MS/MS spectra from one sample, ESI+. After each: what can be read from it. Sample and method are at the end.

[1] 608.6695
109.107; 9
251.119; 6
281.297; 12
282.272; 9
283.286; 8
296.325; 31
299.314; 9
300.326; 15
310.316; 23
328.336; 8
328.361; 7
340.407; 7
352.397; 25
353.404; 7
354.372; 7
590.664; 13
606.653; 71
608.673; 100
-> Composition C41H86NO+; not identified further. This scan alone may not settle the call. Elutes at 11.4 min.

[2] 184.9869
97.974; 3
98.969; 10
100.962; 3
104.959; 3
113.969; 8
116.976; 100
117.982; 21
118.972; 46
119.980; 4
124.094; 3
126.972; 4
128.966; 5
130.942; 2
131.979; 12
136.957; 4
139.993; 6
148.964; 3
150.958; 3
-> Reads as inorganic or metal-containing ion. Confidence 0.80. Elutes at 12.4 min.

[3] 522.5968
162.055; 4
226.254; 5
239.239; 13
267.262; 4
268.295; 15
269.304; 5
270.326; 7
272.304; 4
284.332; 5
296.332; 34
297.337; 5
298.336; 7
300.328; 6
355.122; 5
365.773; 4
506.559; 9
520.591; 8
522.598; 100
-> Tentative composition C36H76N+. Elutes at 11.9 min.

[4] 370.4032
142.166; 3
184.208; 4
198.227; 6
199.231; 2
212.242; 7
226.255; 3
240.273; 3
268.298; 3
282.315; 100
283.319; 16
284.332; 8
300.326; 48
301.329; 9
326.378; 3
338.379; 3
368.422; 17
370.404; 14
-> Tentative composition C24H52NO+. This scan alone may not settle the call. Elutes at 11.4 min.

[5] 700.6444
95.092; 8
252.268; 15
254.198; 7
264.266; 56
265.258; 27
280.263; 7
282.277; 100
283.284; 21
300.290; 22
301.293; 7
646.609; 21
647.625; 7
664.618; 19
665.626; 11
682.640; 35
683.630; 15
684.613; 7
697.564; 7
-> Tentative composition C42H86NO6+. Elutes at 11.5 min.

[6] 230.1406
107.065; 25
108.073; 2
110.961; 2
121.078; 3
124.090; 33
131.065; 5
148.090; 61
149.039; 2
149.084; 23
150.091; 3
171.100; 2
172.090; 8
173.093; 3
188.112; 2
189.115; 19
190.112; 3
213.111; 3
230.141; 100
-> Composition C12H16N5+; not identified further. This scan alone may not settle the call. Elutes at 12.3 min.

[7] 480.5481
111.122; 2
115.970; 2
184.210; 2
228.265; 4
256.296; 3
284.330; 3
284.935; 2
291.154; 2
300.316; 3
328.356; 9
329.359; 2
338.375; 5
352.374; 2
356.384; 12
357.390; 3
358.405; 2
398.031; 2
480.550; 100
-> Tentative composition C33H70N+. This scan alone may not settle the call. Elutes at 11.8 min.

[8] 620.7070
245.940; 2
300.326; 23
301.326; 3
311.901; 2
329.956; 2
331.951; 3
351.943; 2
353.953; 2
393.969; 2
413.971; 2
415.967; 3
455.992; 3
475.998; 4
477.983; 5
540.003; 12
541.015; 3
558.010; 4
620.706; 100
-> Reads as inorganic or metal-containing ion. This scan alone may not settle the call. Confidence 0.76. Elutes at 11.6 min.

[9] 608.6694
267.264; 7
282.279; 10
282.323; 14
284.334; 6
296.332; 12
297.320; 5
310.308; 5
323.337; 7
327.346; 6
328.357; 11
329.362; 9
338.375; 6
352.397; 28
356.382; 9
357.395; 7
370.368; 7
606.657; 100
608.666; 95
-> Ranked ion formulas (unconfirmed): C41H86NO+ (38% of fragment height). If C41H86NO+: peaks explained: 352.397 C24H50N+, 328.357 C21H46NO+, 296.332 C20H42N+, 284.334 C19H42N+. Elutes at 11.6 min.

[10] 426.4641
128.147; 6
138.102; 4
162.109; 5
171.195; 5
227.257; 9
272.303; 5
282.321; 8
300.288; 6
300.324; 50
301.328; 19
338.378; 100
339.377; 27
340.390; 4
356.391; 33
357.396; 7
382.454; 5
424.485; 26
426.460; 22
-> Tentative composition C28H60NO+. This scan alone may not settle the call. Elutes at 11.7 min.

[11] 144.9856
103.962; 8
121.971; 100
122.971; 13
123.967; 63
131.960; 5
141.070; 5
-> Reads as inorganic or metal-containing ion. This scan alone may not settle the call. Confidence 0.76. Elutes at 12.2 min.

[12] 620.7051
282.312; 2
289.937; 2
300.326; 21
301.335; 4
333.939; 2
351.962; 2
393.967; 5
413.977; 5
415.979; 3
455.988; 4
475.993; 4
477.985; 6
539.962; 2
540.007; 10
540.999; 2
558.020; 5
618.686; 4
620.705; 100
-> Reads as inorganic or metal-containing ion. This scan alone may not settle the call. Confidence 0.78. Elutes at 11.6 min.

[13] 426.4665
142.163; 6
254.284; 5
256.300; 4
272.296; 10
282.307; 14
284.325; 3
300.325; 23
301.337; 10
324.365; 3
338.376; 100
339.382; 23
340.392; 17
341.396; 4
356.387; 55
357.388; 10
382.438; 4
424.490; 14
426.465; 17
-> Tentative composition C28H60NO+. This scan alone may not settle the call. Elutes at 11.9 min.

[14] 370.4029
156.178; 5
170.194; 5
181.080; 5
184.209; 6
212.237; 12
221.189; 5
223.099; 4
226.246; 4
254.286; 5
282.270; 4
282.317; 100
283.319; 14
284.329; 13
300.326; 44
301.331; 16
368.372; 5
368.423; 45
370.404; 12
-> Tentative composition C24H52NO+. This scan alone may not settle the call. Confidence 0.85. Elutes at 11.4 min.
Peak assignments: 370.404 C24H52NO+ (precursor); 300.326 C19H42NO+ (loss of C5H10); 282.317 C19H40N+ (loss of C5H12O); 254.286 C17H36N+

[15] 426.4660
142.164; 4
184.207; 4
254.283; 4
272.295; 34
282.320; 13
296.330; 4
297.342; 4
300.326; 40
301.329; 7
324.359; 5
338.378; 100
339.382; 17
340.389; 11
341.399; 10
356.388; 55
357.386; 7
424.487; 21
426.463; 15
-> Tentative composition C28H60NO+. This scan alone may not settle the call. Confidence 0.82. Elutes at 11.9 min.
Peak assignments: 338.378 C23H48N+ (loss of C5H12O); 300.326 C19H42NO+; 272.295 C17H38NO+

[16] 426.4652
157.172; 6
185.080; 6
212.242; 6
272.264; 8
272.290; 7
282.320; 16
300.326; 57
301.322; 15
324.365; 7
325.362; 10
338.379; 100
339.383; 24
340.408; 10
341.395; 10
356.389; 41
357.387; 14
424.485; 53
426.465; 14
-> Tentative composition C28H60NO+. This scan alone may not settle the call. Confidence 0.82. Elutes at 11.7 min.
Peak assignments: 426.465 C28H60NO+ (precursor); 356.389 C23H50NO+ (loss of C5H10); 338.379 C23H48N+ (loss of C5H12O); 324.365 C22H46N+; 300.326 C19H42NO+

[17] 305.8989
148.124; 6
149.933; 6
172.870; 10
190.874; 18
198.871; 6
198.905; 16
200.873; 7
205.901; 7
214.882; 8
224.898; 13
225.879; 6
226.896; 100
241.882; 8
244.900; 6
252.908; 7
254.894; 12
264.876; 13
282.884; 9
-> Reads as inorganic or metal-containing ion. This scan alone may not settle the call. Confidence 0.78. Elutes at 12.5 min.

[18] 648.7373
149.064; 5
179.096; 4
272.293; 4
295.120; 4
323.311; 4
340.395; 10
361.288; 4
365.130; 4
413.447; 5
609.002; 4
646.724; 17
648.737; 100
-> Tentative composition C45H94N+. Elutes at 11.7 min.

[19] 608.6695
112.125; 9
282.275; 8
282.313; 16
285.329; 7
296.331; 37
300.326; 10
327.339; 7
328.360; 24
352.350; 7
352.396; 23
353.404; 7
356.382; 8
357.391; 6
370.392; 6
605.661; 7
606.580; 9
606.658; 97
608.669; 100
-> Tentative composition C41H86NO+. Elutes at 11.6 min.

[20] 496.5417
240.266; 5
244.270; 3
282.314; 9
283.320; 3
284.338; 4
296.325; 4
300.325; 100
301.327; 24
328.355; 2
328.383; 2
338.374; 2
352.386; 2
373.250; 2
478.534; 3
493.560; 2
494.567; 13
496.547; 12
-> Composition C33H70NO+; not identified further. This scan alone may not settle the call. Elutes at 11.9 min.

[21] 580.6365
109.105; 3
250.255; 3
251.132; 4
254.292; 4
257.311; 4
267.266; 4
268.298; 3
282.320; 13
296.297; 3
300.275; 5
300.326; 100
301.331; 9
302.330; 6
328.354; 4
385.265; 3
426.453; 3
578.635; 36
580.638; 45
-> Tentative composition C39H82NO+. This scan alone may not settle the call. Elutes at 11.4 min.

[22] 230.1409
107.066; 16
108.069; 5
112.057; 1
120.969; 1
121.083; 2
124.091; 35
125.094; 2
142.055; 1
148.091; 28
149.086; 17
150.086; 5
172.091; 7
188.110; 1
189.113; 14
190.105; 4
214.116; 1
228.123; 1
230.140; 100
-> Tentative composition C12H16N5+. This scan alone may not settle the call. Elutes at 12.3 min.

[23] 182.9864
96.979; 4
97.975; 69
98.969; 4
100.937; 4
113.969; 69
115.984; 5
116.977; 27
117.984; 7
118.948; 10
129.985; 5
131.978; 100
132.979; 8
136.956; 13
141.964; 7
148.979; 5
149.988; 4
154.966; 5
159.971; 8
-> Reads as inorganic or metal-containing ion. Confidence 0.80. Elutes at 12.6 min.

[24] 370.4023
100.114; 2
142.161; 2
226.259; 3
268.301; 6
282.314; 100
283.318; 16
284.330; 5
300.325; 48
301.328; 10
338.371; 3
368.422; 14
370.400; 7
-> Tentative composition C24H52NO+. This scan alone may not settle the call. Elutes at 11.5 min.

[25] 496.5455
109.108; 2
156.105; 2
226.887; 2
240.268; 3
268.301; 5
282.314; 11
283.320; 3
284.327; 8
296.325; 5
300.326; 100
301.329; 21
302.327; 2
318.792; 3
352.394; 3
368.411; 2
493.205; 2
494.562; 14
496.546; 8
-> Composition C33H70NO+; not identified further. This scan alone may not settle the call. Confidence 0.92. Elutes at 11.9 min.
Peak assignments: 496.546 C33H70NO+ (precursor); 300.326 C19H42NO+; 268.301 C18H38N+

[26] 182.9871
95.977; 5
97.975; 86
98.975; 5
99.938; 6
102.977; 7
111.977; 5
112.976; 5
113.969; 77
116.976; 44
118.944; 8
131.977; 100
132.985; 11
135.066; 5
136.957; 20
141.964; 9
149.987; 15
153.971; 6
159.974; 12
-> Reads as inorganic or metal-containing ion. Confidence 0.80. Elutes at 12.6 min.

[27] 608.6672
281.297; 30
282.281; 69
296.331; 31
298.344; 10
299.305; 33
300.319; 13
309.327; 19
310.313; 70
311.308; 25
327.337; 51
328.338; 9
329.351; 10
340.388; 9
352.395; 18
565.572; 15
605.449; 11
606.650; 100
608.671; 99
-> Composition C41H86NO+; not identified further. Elutes at 11.4 min.

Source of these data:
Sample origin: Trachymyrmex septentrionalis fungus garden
Mass spectrometer: maXis
Sample: material: fungus garden; extract: dichloromethane:methanol 2:1; treatment: PBS control; time: day 0
Project: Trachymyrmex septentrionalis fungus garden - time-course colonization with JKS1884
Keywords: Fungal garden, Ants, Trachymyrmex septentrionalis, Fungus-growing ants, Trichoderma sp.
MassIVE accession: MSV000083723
